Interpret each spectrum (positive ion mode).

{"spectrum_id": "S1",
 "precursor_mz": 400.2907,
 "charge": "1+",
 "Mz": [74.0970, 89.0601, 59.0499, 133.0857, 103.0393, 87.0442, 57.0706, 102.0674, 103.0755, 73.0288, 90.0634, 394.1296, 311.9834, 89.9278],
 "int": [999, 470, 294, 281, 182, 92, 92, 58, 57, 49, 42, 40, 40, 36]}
Tentative composition C18H42NO8+. Retention 4.5 min.
Assigned peaks: 133.0857 C6H13O3+; 103.0755 C5H11O2+; 103.0393 C4H7O3+; 89.0601 C4H9O2+; 87.0442 C4H7O2+; 73.0288 C3H5O2+; 59.0499 C3H7O+; 57.0706 C4H9+

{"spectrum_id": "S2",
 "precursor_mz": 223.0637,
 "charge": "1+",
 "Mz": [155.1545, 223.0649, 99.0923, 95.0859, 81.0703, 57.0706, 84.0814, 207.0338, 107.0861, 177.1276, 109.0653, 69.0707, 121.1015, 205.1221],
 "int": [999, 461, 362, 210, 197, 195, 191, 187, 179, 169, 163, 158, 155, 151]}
Small ions: 109.0653 C7H9O+, 107.0861 C8H11+, 95.0859 C7H11+, 84.0814 C5H10N+, 81.0703 C6H9+. Retention 4.5 min.

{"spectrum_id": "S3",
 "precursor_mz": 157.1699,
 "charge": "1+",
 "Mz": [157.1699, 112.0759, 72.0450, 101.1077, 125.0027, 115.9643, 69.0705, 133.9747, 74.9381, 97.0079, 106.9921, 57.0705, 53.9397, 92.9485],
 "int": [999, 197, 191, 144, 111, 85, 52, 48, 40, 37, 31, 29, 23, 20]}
Tentative composition C9H21N2+. This spectrum alone may not be enough to confirm it. Retention 4.6 min.

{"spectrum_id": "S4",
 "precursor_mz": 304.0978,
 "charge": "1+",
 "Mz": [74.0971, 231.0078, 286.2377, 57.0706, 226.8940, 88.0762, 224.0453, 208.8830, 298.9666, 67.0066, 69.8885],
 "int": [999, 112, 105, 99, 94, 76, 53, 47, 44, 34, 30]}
Small ions: 88.0762 C4H10NO+, 74.0971 C4H12N+. Retention 4.6 min.

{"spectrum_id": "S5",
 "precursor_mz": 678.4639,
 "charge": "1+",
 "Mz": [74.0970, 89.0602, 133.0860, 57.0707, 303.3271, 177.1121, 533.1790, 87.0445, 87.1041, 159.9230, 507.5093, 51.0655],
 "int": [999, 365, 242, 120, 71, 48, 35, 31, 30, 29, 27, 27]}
Small ions: 133.0860 C6H13O3+, 89.0602 C4H9O2+, 74.0970 C4H12N+. Retention 4.6 min.

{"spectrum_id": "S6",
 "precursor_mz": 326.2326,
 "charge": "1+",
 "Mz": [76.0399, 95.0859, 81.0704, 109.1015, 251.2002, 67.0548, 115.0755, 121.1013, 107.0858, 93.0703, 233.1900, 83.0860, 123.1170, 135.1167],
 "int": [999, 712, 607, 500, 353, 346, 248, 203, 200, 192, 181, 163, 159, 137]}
Tentatively the lipid FA 16:2;O amide of glycine (C18H31NO4, [M+H]+). Retention 4.6 min.
Assigned peaks: 233.1900 C16H25O+ loss of C2H7NO3; 135.1167 C10H15+; 123.1170 C9H15+; 121.1013 C9H13+; 115.0755 C6H11O2+; 109.1015 C8H13+; 107.0858 C8H11+; 95.0859 C7H11+; 93.0703 C7H9+; 83.0860 C6H11+; 81.0704 C6H9+; 76.0399 C2H6NO2+; 67.0548 C5H7+

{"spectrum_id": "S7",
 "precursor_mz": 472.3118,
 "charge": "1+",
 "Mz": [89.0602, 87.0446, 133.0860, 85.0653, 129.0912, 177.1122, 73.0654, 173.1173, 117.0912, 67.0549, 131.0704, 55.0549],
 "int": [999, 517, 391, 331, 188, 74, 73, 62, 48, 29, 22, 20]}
[M+NH4]+ of C21H42O10; best candidate, uncertain: C=CCOCCOCCOCCOCCOCCOCCOCCOCCOCCO. Retention 4.7 min.
Assigned peaks: 177.1122 C8H17O4+; 173.1173 C9H17O3+; 133.0860 C6H13O3+; 129.0912 C7H13O2+; 117.0912 C6H13O2+; 89.0602 C4H9O2+; 87.0446 C4H7O2+; 85.0653 C5H9O+; 73.0654 C4H9O+
Possible structures for C21H42O10 [M+NH4]+ (probability): C=CCOCCOCCOCCOCCOCCOCCOCCOCCOCCO: 0.62; not listed: 0.38

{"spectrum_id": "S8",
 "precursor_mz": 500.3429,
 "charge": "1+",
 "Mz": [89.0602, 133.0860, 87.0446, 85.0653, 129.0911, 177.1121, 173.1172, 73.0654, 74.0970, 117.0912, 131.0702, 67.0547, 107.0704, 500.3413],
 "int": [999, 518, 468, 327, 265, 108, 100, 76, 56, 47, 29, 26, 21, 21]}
Tentative composition C23H50NO10+. This spectrum alone may not be enough to confirm it. Retention 4.7 min.
Assigned peaks: 500.3413 C23H50NO10+ (precursor); 177.1121 C8H17O4+; 173.1172 C9H17O3+; 133.0860 C6H13O3+; 129.0911 C7H13O2+; 117.0912 C6H13O2+; 89.0602 C4H9O2+; 87.0446 C4H7O2+; 85.0653 C5H9O+; 73.0654 C4H9O+

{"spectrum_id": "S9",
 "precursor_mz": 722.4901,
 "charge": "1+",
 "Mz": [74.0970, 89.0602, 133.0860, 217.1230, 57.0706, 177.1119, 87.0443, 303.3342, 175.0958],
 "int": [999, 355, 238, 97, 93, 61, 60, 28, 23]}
Small ions: 133.0860 C6H13O3+, 89.0602 C4H9O2+, 87.0443 C4H7O2+, 74.0970 C4H12N+. Retention 4.7 min.

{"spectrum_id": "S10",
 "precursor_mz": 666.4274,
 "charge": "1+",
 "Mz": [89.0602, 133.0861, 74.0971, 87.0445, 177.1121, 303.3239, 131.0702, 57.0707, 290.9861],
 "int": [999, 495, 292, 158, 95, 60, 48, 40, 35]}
Tentative composition C29H64NO15+. Retention 4.7 min.
Assigned peaks: 177.1121 C8H17O4+; 133.0861 C6H13O3+; 131.0702 C6H11O3+; 89.0602 C4H9O2+; 87.0445 C4H7O2+

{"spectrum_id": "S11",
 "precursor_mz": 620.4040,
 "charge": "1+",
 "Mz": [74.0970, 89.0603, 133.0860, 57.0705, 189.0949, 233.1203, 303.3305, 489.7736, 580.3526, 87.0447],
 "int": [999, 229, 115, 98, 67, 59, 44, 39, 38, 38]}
Tentative composition C28H62NO11S+. This spectrum alone may not be enough to confirm it. Retention 4.7 min.
Assigned peaks: 189.0949 C9H17O2S+; 133.0860 C6H13O3+; 89.0603 C4H9O2+; 57.0705 C4H9+

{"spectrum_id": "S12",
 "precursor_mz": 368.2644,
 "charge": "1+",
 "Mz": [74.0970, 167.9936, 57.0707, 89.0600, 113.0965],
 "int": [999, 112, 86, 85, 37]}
Tentative composition C17H38NO7+. This spectrum alone may not be enough to confirm it. Retention 4.8 min.
Assigned peaks: 89.0600 C4H9O2+; 57.0707 C4H9+

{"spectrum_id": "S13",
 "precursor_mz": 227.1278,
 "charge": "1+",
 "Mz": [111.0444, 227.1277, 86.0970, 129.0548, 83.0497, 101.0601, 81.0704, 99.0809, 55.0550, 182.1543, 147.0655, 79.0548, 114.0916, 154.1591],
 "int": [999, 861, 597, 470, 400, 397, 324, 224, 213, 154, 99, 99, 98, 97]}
Mass differences fit C6H10O4 to 81.0704. Small ions: 147.0655 C6H11O4+, 129.0548 C6H9O3+, 111.0444 C6H7O2+, 101.0601 C5H9O2+, 99.0809 C6H11O+, 86.0970 C5H12N+, 83.0497 C5H7O+, 81.0704 C6H9+, 79.0548 C6H7+. Retention 4.8 min.

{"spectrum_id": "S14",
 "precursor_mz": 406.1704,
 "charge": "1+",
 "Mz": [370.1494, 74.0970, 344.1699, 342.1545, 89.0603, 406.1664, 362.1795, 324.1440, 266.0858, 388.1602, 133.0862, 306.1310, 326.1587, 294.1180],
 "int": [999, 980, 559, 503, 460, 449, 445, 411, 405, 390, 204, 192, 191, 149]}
Mass differences fit H2O to 388.1602, 2 H2O to 370.1494, CH2O2 + H2O to 342.1545. Small ions: 133.0862 C6H13O3+, 89.0603 C4H9O2+, 74.0970 C4H12N+. Retention 4.8 min.

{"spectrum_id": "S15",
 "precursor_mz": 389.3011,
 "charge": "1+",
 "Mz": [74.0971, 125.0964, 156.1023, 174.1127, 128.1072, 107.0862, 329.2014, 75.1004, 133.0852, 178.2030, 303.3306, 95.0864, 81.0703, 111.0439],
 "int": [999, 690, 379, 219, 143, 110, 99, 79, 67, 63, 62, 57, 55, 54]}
Formula candidates: C20H41N2O5+ 0.74. If right, neutral C20H40N2O5, [M+H]+. Under C20H41N2O5+: assigned ions: 174.1127 C8H16NO3+, 156.1023 C8H14NO2+, 128.1072 C7H14NO+, 125.0964 C8H13O+, 111.0439 C6H7O2+, 107.0862 C8H11+, 95.0864 C7H11+, 81.0703 C6H9+, 74.0971 C4H12N+. Retention 4.8 min.

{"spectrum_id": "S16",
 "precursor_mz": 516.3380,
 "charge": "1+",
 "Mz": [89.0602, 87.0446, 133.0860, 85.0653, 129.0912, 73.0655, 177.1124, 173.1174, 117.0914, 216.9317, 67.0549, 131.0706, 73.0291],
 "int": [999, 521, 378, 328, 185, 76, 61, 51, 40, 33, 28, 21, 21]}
Tentative composition C23H50NO11+. Retention 4.9 min.
Assigned peaks: 177.1124 C8H17O4+; 173.1174 C9H17O3+; 133.0860 C6H13O3+; 129.0912 C7H13O2+; 117.0914 C6H13O2+; 89.0602 C4H9O2+; 87.0446 C4H7O2+; 85.0653 C5H9O+; 73.0655 C4H9O+
Possible structures for C23H46O11 [M+NH4]+ (probability): C=CCOCCOCCOCCOCCOCCOCCOCCOCCOCCOCCO: 0.13; C=C(C)OCCOCCOCCOCCOCCOCCOCCOCCOCCOCCO (in silico): 0.07; not listed: 0.80

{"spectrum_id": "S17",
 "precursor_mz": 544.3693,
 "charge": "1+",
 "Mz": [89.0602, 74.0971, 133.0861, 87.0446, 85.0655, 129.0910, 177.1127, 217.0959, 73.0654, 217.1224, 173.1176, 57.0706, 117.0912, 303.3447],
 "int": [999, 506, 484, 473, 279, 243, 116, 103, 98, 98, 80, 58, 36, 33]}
Tentative composition C25H54NO11+. This spectrum alone may not be enough to confirm it. Retention 4.9 min.
Assigned peaks: 217.1224 C14H17O2+; 177.1127 C8H17O4+; 173.1176 C9H17O3+; 133.0861 C6H13O3+; 129.0910 C7H13O2+; 89.0602 C4H9O2+; 87.0446 C4H7O2+; 85.0655 C5H9O+; 73.0654 C4H9O+; 57.0706 C4H9+

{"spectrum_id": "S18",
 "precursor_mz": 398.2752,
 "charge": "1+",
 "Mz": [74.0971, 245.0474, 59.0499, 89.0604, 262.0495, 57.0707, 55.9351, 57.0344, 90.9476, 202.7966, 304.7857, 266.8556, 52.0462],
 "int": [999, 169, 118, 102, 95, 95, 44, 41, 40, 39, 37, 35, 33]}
Small ions: 89.0604 C4H9O2+, 74.0971 C4H12N+. Formula candidates: C18H40NO8+ 0.17. Retention 4.9 min.

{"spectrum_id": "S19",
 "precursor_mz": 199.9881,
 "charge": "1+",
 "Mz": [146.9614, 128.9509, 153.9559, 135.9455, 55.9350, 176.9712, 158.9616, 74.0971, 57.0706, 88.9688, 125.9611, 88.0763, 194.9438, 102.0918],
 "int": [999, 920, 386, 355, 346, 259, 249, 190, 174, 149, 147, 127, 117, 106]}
Likely inorganic or metal-containing ion. Retention 4.9 min.

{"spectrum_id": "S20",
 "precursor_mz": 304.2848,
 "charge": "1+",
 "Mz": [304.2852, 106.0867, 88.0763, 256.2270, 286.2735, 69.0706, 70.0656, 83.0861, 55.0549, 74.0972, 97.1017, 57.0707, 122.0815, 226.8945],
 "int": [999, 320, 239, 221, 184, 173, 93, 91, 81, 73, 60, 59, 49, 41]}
Likely formula C17H37NO3 ([M+H]+, ion C17H38NO3+). Retention 4.9 min.
Assigned peaks: 304.2852 C17H38NO3+ (precursor); 256.2270 C15H30NO2+ loss of C2H8O; 122.0815 C4H12NO3+; 106.0867 C4H12NO2+; 97.1017 C7H13+; 88.0763 C4H10NO+; 83.0861 C6H11+; 74.0972 C4H12N+; 70.0656 C4H8N+; 69.0706 C5H9+; 57.0707 C4H9+; 55.0549 C4H7+

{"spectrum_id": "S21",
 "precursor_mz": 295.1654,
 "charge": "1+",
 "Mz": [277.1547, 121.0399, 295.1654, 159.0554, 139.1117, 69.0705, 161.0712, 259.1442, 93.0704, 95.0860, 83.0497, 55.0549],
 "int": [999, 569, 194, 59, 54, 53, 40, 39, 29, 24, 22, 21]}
Likely formula C15H22N2O4 ([M+H]+, ion C15H23N2O4+). A better scan would help confirm this. Retention 4.9 min.
Assigned peaks: 295.1654 C15H23N2O4+ (precursor); 277.1547 C15H21N2O3+ loss of H2O; 159.0554 C9H7N2O+; 139.1117 C9H15O+; 121.0399 C6H5N2O+; 69.0705 C5H9+

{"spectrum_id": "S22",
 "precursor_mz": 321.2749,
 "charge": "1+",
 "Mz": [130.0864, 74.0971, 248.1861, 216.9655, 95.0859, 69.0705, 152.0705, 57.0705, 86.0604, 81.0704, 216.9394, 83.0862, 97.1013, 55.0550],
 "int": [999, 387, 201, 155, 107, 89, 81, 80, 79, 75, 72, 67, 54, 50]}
Small ions: 97.1013 C7H13+, 95.0859 C7H11+, 86.0604 C4H8NO+, 83.0862 C6H11+, 81.0704 C6H9+, 74.0971 C4H12N+, 69.0705 C5H9+, 57.0705 C4H9+. Formula candidates: C16H37N2O4+ 0.38. Retention 4.9 min.

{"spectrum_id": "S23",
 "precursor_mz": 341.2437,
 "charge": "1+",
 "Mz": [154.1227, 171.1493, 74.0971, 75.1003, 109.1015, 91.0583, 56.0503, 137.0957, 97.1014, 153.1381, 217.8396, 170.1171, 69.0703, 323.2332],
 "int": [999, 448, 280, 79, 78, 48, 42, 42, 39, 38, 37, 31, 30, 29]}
Likely formula C18H32N2O4 ([M+H]+, ion C18H33N2O4+). Retention 5.0 min.
Assigned peaks: 171.1493 C9H19N2O+; 154.1227 C9H16NO+; 137.0957 C9H13O+; 109.1015 C8H13+; 74.0971 C4H12N+; 56.0503 C3H6N+

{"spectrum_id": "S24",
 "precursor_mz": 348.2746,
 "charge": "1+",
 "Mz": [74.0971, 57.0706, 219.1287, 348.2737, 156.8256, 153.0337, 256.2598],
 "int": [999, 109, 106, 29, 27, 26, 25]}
Tentative composition C18H38NO5+. Retention 5.0 min.
Assigned peaks: 348.2737 C18H38NO5+ (precursor); 74.0971 C4H12N+; 57.0706 C4H9+

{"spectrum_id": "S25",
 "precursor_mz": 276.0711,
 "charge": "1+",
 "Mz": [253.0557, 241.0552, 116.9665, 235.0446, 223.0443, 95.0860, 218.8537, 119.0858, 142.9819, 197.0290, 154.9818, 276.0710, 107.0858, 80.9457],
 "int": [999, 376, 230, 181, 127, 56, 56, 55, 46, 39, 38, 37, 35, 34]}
Small ions: 119.0858 C9H11+, 95.0860 C7H11+. Retention 5.0 min.

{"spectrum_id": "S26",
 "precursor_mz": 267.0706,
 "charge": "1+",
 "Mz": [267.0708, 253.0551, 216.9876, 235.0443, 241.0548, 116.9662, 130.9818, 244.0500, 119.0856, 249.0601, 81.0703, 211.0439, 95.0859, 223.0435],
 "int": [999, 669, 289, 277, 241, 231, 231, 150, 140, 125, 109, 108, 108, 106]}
Mass differences fit H2O to 249.0601, CH4O to 235.0443. Small ions: 95.0859 C7H11+, 81.0703 C6H9+. Retention 5.0 min.

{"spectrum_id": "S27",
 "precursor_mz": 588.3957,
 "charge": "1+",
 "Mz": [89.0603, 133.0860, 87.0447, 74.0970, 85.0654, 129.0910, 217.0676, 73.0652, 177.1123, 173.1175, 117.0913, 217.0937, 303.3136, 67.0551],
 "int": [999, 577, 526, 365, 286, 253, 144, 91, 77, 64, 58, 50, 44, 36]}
Tentative composition C27H58NO12+. This spectrum alone may not be enough to confirm it. Retention 5.0 min.
Assigned peaks: 177.1123 C8H17O4+; 173.1175 C9H17O3+; 133.0860 C6H13O3+; 129.0910 C7H13O2+; 117.0913 C6H13O2+; 89.0603 C4H9O2+; 87.0447 C4H7O2+; 85.0654 C5H9O+; 73.0652 C4H9O+

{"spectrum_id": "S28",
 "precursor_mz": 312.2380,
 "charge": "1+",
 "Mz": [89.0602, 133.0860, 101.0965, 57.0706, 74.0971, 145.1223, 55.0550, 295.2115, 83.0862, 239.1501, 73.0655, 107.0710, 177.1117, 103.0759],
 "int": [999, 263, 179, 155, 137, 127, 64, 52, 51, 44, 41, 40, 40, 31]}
[M+NH4]+ of C14H30O6, probably 2-[2-[2-[2-(2-butoxyethoxy)ethoxy]ethoxy]ethoxy]ethanol, CCCCOCCOCCOCCOCCOCCO. Likely class: Organooxygen compounds. Retention 5.0 min.
Assigned peaks: 239.1501 C10H23O6+ (piece *OCCOCCOCCOCCOCCO); 145.1223 C8H17O2+ (piece *CCOCCOCCCC); 133.0860 C6H13O3+ (piece *CCOCCOCCO); 107.0710 C4H11O3+ (piece *OCCOCCO); 101.0965 C6H13O+ (piece *CCOCCCC); 89.0602 C4H9O2+ (piece *CCOCCO); 83.0862 C6H11+; 73.0655 C4H9O+ (piece *OCCCC); 57.0706 C4H9+ (piece *CCCC); 55.0550 C4H7+
Possible structures for C14H30O6 [M+NH4]+ (probability): 2-[2-[2-[2-(2-butoxyethoxy)ethoxy]ethoxy]ethoxy]ethanol, CCCCOCCOCCOCCOCCOCCO: 0.74; not listed: 0.26

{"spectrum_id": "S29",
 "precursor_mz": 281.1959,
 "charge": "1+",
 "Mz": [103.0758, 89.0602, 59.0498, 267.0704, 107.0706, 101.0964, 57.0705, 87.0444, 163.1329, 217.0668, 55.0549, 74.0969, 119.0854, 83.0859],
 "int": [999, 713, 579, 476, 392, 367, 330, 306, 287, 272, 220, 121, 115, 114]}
Likely formula C13H28O6 ([M+H]+, ion C13H29O6+). Retention 5.0 min.
Assigned peaks: 163.1329 C8H19O3+; 119.0854 C9H11+; 107.0706 C4H11O3+; 103.0758 C5H11O2+; 101.0964 C6H13O+; 89.0602 C4H9O2+; 87.0444 C4H7O2+; 83.0859 C6H11+; 59.0498 C3H7O+; 57.0705 C4H9+; 55.0549 C4H7+

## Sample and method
Instrument: Q Exactive HF
Preparation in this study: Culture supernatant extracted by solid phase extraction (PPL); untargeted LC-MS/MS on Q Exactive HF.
Study design: Exo-metabolomics of culture supernatant from iron oxidizing bacteria, compared with medium blanks. Supernatants were solid phase extracted and analysed by untargeted LC-MS/MS.
Extract: solid phase extraction (PPL)
Run type: medium control
Dataset: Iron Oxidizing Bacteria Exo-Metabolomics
